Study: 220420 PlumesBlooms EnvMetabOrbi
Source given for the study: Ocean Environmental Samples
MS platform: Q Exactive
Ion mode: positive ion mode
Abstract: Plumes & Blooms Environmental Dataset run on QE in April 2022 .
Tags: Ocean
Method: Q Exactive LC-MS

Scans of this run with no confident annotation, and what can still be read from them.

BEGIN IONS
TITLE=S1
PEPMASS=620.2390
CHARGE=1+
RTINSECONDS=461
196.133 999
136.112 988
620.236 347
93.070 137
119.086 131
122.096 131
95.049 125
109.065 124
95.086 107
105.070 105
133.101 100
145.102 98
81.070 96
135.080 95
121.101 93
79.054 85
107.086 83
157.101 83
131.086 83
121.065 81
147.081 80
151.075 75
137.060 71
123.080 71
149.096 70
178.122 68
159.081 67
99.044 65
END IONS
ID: Candidate ion formulas, none certain: C23H42NO18+, score 0.54; C36H34N3O7+, score 0.08. Under C23H42NO18+: peaks explained: 196.133 C11H18NO2+, 178.122 C11H16NO+, 159.081 C11H11O+, 157.101 C12H13+, 151.075 C9H11O2+, 149.096 C10H13O+, 147.081 C10H11O+, 145.102 C11H13+, 137.060 C8H9O2+, 136.112 C9H14N+, 135.080 C9H11O+, 133.101 C10H13+, 131.086 C10H11+, 123.080 C8H11O+, 122.096 C8H12N+, 121.101 C9H13+, 121.065 C8H9O+, 119.086 C9H11+, 109.065 C7H9O+, 107.086 C8H11+, 105.070 C8H9+, 99.044 C5H7O2+, 95.086 C7H11+, 95.049 C6H7O+, 93.070 C7H9+, 81.070 C6H9+, 79.054 C6H7+.

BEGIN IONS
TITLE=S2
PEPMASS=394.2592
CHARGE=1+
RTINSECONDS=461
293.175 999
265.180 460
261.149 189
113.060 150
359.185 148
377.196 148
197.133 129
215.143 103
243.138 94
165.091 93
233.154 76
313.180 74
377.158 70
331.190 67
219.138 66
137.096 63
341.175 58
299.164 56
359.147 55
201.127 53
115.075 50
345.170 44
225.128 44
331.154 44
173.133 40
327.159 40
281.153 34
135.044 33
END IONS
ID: C22H36NO5+; most likely C22H32O5 as [M+NH4]+. No structure assigned. A better scan would help confirm this. (p = 0.76).
Peak assignments: m/z 331.190 C20H27O4+ loss of C2H9NO | m/z 313.180 C20H25O3+ loss of C2H11NO2 | m/z 299.164 C19H23O3+ loss of C3H13NO2 | m/z 293.175 C17H25O4+ loss of C5H11NO | m/z 265.180 C16H25O3+ loss of C6H11NO2 | m/z 261.149 C16H21O3+ loss of C6H15NO2 | m/z 233.154 C15H21O2+ loss of C7H15NO3 | m/z 219.138 C14H19O2+ loss of C8H17NO3 | m/z 215.143 C15H19O+ loss of C7H17NO4 | m/z 201.127 C14H17O+ loss of C8H19NO4 | m/z 197.133 C15H17+ loss of C7H19NO5 | m/z 173.133 C13H17+ | m/z 165.091 C10H13O2+ | m/z 137.096 C9H13O+ | m/z 115.075 C6H11O2+ | m/z 113.060 C6H9O2+

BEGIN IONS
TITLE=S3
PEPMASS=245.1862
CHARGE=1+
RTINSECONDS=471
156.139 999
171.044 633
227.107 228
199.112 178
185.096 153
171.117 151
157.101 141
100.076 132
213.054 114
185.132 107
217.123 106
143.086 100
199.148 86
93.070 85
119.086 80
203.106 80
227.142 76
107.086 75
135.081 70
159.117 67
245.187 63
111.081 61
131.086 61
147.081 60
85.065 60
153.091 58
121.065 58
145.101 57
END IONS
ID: Ion formula probably C12H25N2O3+. The call may need more than this one scan. Much of the strong signal is not assigned to this ion.
